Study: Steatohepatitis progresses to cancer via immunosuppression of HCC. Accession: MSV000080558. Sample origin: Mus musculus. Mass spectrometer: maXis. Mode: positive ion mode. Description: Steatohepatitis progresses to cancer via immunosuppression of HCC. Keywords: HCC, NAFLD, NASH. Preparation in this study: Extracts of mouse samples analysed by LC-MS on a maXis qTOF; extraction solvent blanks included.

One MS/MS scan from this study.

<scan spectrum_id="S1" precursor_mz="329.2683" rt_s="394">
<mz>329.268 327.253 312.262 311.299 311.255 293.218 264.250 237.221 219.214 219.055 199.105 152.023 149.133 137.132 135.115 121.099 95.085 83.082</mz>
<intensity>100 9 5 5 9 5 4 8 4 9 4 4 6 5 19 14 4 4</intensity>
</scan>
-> Best ion formula, uncertain: C19H37O4+.
